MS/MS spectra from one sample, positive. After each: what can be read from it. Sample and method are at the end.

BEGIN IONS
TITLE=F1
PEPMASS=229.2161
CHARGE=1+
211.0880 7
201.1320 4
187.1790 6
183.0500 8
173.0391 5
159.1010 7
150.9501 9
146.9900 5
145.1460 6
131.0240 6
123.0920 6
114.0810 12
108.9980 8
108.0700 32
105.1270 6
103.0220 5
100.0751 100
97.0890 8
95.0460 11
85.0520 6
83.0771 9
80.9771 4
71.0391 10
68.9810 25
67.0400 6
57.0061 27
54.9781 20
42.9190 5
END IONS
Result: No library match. No confident formula. Observed at 1235 s.

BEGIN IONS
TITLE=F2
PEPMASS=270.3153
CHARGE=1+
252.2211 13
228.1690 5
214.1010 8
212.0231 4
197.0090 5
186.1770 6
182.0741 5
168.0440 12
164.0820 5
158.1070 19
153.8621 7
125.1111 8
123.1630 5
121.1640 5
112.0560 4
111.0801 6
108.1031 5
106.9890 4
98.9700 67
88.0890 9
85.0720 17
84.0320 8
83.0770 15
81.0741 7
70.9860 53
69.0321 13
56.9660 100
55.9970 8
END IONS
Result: Tentative composition C18H40N+. Some main peaks are unassigned, so the spectrum may be mixed. Observed at 1235 s.

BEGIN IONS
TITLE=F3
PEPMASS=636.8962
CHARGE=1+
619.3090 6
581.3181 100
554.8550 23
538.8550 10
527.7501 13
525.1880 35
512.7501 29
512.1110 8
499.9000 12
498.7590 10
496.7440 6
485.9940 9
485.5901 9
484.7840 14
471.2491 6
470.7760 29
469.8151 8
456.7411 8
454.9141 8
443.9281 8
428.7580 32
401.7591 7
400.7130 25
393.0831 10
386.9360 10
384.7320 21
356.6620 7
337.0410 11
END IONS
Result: Likely inorganic or metal-containing ion. Observed at 1235 s.

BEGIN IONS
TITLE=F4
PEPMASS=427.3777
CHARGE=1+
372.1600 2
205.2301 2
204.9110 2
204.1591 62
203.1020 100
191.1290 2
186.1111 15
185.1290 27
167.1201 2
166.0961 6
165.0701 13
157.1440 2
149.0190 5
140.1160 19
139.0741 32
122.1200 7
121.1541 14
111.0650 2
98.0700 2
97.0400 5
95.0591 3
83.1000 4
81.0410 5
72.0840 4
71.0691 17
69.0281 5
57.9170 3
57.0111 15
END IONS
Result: Ion formula C26H51O4+; adduct and structure open. This scan alone may not settle the call. Some main peaks are unassigned, so the spectrum may be mixed. Observed at 1235 s.

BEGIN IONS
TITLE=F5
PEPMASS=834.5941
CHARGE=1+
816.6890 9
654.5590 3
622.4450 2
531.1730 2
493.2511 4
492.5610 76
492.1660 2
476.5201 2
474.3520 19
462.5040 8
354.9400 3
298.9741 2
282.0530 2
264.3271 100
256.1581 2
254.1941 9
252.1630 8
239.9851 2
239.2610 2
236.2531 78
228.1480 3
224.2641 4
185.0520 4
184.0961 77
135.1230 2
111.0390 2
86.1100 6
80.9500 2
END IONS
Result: Tentative composition C44H84NO13+. This scan alone may not settle the call. Observed at 1235 s.

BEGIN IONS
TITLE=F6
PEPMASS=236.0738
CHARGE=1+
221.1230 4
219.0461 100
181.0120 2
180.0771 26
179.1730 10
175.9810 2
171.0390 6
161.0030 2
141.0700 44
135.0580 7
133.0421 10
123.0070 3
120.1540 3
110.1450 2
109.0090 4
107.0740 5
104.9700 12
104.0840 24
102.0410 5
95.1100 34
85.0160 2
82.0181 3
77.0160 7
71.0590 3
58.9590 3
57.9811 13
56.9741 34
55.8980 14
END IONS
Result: Tentative composition C12H14NO2S+. Observed at 1235 s.

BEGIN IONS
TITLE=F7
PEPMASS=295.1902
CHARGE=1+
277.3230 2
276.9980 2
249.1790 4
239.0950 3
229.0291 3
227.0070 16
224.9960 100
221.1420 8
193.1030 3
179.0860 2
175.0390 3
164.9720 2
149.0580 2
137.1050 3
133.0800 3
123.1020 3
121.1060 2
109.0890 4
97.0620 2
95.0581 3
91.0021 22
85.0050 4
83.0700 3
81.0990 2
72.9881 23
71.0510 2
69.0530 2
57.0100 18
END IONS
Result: Likely siloxane background ion. This scan alone may not settle the call. Observed at 1235 s.

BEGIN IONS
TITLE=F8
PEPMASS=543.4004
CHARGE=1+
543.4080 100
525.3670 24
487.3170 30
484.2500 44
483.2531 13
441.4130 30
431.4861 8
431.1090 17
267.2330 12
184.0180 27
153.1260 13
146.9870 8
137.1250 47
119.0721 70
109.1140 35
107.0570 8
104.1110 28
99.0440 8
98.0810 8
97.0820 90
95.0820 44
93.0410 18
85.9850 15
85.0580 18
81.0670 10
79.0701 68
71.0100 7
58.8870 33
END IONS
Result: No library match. No confident formula. Observed at 1235 s.

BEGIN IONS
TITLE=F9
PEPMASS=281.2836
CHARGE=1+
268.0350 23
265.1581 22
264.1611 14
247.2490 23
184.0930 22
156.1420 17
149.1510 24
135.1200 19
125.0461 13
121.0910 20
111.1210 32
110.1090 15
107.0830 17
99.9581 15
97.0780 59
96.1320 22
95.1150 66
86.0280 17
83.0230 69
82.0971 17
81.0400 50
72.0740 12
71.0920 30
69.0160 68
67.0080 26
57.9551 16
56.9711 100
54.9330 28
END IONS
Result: Ion formula C19H37O+; adduct and structure open. This scan alone may not settle the call. Some main peaks are unassigned, so the spectrum may be mixed. Observed at 1236 s.

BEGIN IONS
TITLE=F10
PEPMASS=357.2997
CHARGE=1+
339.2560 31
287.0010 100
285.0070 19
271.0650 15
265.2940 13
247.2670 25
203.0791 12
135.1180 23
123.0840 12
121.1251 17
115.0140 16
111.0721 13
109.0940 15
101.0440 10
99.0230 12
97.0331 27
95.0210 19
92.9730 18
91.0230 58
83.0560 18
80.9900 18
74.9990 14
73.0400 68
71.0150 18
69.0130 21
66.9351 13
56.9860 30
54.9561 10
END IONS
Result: Tentative composition C21H41O4+. This scan alone may not settle the call. Some main peaks are unassigned, so the spectrum may be mixed. Observed at 1236 s.

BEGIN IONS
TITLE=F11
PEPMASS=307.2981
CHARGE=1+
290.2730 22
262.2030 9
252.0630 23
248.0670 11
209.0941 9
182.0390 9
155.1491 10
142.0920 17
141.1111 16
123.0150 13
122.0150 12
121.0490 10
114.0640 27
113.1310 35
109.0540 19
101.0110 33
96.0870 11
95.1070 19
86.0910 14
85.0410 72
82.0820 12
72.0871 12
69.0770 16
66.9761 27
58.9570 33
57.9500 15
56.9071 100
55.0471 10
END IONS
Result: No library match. No confident formula. Observed at 1236 s.

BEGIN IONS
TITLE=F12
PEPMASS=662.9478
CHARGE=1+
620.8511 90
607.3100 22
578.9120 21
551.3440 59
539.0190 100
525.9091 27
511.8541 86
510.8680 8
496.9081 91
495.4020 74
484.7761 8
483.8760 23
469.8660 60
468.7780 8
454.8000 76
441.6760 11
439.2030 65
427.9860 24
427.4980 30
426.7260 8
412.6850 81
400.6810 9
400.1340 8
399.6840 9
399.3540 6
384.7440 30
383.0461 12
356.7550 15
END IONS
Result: Likely inorganic or metal-containing ion. Observed at 1236 s.

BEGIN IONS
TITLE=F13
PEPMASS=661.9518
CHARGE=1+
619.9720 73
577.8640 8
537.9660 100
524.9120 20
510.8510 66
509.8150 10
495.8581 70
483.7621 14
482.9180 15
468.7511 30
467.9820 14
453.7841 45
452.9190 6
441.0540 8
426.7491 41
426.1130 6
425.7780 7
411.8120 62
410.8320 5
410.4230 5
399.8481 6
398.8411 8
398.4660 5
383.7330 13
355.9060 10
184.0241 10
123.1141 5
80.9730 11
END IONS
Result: Likely inorganic or metal-containing ion. Observed at 1237 s.

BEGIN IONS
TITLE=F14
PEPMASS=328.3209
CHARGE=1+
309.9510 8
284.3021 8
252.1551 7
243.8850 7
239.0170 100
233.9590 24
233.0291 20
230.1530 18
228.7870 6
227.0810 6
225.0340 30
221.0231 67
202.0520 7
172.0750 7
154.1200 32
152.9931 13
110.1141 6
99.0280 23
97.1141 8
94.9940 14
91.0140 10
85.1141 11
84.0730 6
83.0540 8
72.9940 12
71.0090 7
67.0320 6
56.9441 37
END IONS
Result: Tentative composition C20H42NO2+. Observed at 1237 s.

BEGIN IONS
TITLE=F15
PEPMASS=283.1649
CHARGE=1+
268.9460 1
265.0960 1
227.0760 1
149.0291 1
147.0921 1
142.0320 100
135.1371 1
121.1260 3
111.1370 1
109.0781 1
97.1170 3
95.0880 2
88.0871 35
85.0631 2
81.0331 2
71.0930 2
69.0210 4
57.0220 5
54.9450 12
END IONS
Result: Tentative composition C14H23N2O4+. This scan alone may not settle the call. Some main peaks are unassigned, so the spectrum may be mixed. Observed at 1237 s.

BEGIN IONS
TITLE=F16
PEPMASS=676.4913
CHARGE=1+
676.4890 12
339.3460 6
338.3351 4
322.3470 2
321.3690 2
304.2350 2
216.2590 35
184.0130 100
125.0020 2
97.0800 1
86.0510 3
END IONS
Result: A weak lead: PC 28:1, C36H71NO8P, [M]+. Observed at 1237 s.

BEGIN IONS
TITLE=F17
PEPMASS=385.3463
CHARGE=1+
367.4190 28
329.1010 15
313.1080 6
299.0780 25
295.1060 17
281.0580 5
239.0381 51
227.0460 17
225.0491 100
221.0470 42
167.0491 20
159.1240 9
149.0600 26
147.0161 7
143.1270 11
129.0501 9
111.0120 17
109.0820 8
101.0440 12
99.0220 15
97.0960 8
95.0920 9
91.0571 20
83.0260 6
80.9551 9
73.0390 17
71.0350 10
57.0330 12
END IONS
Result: Tentative composition C27H45O+. Some main peaks are unassigned, so the spectrum may be mixed. Observed at 1237 s.

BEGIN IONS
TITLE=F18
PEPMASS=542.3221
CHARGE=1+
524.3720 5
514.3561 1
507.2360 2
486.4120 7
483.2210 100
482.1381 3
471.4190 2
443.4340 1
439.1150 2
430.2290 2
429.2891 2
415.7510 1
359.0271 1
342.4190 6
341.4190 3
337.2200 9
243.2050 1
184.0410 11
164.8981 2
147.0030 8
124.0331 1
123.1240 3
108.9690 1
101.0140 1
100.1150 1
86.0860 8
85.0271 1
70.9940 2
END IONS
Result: Ion formula C26H50NNaO7P+; adduct and structure open. This ion alone may not settle the call. Some main peaks are unassigned, so the spectrum may be mixed. Observed at 1237 s.

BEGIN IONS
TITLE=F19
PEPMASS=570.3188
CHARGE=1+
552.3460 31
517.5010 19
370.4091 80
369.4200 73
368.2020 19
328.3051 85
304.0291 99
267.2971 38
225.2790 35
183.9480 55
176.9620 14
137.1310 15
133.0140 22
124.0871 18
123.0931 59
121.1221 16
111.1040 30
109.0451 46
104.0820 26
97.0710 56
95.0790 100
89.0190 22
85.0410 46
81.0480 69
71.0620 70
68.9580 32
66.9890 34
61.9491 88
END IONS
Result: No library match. No confident formula. Observed at 1237 s.

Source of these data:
Source: Homo sapiens
MS platform: Orbitrap Eclipse
Preparation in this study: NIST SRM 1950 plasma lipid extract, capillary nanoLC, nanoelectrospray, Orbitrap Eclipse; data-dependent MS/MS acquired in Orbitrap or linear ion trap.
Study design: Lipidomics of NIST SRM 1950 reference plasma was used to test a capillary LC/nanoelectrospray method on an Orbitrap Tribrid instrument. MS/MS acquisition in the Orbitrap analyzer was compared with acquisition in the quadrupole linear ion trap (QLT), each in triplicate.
This injection: method: MS/MS in quadrupole linear ion trap; material: plasma (NIST SRM 1950 reference material)
Title: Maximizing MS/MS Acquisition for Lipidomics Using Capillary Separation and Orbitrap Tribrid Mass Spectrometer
Keywords: lipidomics, nanoLC, tribrid instrument
